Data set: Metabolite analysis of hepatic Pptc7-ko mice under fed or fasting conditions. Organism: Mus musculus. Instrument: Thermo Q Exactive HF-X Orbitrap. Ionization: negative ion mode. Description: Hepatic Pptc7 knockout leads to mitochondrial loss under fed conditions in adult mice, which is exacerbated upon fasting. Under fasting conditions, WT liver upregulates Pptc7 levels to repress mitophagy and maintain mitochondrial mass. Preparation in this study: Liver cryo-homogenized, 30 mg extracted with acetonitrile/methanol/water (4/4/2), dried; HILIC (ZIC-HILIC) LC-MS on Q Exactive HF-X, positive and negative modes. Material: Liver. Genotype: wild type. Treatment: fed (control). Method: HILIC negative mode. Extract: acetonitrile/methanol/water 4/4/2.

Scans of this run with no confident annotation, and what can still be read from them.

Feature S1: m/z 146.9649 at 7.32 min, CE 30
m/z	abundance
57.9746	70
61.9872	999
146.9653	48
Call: Likely inorganic or metal-containing ion.

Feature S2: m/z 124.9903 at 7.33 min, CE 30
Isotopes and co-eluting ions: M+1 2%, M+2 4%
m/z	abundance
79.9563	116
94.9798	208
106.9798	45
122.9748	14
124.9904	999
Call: Likely inorganic or metal-containing ion.

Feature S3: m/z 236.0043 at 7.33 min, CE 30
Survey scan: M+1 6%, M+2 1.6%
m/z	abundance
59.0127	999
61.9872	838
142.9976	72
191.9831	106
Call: Ranked ion formulas (unconfirmed): C6H6NO9-, score 0.77; C7H10NO4S2-, score 0.22. Assuming C6H6NO9-: fragments: 142.9976 C5H3O5-, 59.0127 C2H3O2-.

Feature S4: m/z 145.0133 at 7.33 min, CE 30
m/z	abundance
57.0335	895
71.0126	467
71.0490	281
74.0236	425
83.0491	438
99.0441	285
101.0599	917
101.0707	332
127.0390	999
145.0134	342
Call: Tentative composition C5H5O5-. The spectrum may be mixed.

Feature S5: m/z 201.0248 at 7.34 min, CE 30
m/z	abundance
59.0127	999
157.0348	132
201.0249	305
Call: Losses from the precursor: CO2 to 157.0348.

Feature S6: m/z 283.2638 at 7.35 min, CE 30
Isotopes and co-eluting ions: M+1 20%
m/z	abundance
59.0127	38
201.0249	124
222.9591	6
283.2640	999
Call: Likely formula C18H36O2 ([M-H]-, ion C18H35O2-).

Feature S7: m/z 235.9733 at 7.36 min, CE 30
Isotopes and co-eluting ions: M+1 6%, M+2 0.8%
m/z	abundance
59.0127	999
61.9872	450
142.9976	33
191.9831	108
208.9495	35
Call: Likely salt cluster ion: C4H8NO6PK-.

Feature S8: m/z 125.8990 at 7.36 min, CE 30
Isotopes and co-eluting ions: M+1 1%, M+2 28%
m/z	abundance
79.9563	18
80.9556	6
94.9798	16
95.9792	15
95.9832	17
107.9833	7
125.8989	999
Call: Likely inorganic or metal-containing ion.

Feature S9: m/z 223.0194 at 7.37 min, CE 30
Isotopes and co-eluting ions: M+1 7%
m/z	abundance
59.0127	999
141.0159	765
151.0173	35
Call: Likely salt cluster ion: C6H9O6Na2-.

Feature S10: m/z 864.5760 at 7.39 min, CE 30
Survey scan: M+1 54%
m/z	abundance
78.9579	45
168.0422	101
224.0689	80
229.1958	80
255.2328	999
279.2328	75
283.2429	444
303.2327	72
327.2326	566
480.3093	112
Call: Ion formula C48H83NO10P-; adduct and structure open. Class: Glycerophospholipids.
Peak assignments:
78.9579 = O3P-
168.0422 = C4H11NO4P-
229.1958 = C17H25-
480.3093 = C30H42NO4-

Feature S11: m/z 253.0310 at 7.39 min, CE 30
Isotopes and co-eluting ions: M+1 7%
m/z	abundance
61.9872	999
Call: Likely inorganic or metal-containing ion. This scan alone may not settle the call.

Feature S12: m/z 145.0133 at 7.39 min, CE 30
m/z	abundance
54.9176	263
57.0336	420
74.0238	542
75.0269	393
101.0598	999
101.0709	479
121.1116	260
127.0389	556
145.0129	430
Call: Tentative composition C5H5O5-. This scan alone may not settle the call. The spectrum may be mixed.

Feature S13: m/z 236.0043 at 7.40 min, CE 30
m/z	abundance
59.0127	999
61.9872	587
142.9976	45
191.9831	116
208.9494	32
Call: Ranked ion formulas (unconfirmed): C6H6NO9-, score 0.76; C7H10NO4S2-, score 0.23. Assuming C6H6NO9-: fragment formulas: 142.9976 C5H3O5-, 59.0127 C2H3O2-. The spectrum may be mixed.

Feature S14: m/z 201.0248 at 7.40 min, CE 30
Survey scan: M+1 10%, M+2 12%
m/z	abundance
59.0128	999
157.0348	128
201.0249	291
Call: Losses from the precursor: CO2 to 157.0348.

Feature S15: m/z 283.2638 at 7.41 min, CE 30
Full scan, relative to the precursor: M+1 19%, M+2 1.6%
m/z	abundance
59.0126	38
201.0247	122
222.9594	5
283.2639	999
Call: Ion formula C18H35O2-; adduct and structure open.
